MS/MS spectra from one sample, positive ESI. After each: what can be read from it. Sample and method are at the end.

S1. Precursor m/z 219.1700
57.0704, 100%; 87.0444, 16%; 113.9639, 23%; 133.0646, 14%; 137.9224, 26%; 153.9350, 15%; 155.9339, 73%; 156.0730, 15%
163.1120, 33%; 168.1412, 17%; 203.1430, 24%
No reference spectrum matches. Formula: undetermined. Small ions: 87.0444 C4H7O2+, 57.0704 C4H9+. RT = 4.7 min

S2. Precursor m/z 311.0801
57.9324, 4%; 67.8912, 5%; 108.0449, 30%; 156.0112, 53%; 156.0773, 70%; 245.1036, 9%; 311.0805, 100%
Likely Sulfadimethoxine, COc1cc(NS(=O)(=O)c2ccc(N)cc2)nc(OC)n1 (C12H14N4O4S, [M+H]+). RT = 6.9 min.
Ranked candidates for C12H14N4O4S [M+H]+: Sulfadimethoxine, COc1cc(NS(=O)(=O)c2ccc(N)cc2)nc(OC)n1 (0.77) | sulphamoprine, COc1cc(OC)nc(NS(=O)(=O)c2ccc(N)cc2)n1 (0.09) | Sulfadoxine, COc1ncnc(NS(=O)(=O)c2ccc(N)cc2)c1OC (0.05) | none of these (0.09)
Peak formulas, by exact mass: 108.0449 C6H6NO+ | 156.0112 C6H6NO2S+ | 156.0773 C6H10N3O2+ | 245.1036 C12H13N4O2+ | 311.0805 precursor

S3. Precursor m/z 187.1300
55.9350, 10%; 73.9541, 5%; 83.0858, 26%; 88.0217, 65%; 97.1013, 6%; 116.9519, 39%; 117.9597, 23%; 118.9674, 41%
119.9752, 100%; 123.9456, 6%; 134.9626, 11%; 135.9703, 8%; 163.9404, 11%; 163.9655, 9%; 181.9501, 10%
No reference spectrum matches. Formula: undetermined. RT = 4.9 min

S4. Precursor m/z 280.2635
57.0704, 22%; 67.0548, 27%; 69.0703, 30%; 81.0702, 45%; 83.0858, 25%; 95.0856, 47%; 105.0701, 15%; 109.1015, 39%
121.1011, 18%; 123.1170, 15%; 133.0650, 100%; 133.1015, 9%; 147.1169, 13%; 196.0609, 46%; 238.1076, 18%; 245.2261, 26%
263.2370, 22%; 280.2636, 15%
Ion formula C18H34NO+; adduct and structure open. This scan alone may not settle the call. RT = 4.2 min.
Peak formulas, by exact mass: 57.0704 C4H9+ | 67.0548 C5H7+ | 69.0703 C5H9+ | 81.0702 C6H9+ | 83.0858 C6H11+ | 95.0856 C7H11+ | 105.0701 C8H9+ | 109.1015 C8H13+ | 121.1011 C9H13+ | 123.1170 C9H15+ | 133.1015 C10H13+ | 147.1169 C11H15+ | 245.2261 C18H29+ | 263.2370 C18H31O+ | 280.2636 precursor

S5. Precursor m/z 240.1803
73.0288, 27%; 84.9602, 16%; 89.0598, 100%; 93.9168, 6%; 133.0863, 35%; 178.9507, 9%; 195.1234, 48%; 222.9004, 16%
Tentatively 3,6,9,12-Tetraoxatetradecan-1-ol, CCOCCOCCOCCOCCO or a related isomer (C10H22O5, [M+NH4]+). RT = 9.0 min.
Ranked candidates for C10H22O5 [M+NH4]+: 3,6,9,12-Tetraoxatetradecan-1-ol, CCOCCOCCOCCOCCO (0.44) | none of these (0.56)
Peak formulas, by exact mass: 73.0288 C3H5O2+ | 89.0598 C4H9O2+ | 195.1234 C8H19O5+

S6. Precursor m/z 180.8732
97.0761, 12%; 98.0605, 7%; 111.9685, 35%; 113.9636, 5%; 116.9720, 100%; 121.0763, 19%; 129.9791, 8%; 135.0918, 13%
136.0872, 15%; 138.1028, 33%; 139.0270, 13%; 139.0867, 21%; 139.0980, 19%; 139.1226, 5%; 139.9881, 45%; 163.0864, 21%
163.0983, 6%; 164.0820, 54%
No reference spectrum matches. Formula: undetermined. RT = 5.9 min

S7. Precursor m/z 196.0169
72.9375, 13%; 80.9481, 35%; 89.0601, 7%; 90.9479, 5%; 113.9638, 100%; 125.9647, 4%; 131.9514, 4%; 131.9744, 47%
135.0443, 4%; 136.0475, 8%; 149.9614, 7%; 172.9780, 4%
Likely inorganic or metal-containing ion. RT = 4.9 min

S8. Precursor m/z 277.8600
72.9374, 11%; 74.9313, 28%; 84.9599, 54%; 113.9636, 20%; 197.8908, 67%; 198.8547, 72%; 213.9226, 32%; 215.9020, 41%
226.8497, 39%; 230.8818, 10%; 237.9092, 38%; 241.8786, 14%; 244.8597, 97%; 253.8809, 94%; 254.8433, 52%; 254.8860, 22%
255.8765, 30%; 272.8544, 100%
Likely inorganic or metal-containing ion. RT = 8.6 min

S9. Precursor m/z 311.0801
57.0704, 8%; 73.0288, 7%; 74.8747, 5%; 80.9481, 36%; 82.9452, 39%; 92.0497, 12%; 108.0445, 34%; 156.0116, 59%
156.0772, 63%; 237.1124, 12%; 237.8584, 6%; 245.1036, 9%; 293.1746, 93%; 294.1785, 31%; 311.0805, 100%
Ion formula C12H15N4O4S+; adduct and structure open. RT = 4.5 min

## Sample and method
Mass spectrometer: Q Exactive
This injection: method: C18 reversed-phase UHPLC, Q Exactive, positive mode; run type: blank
Study: EMP 500 Metabolomics
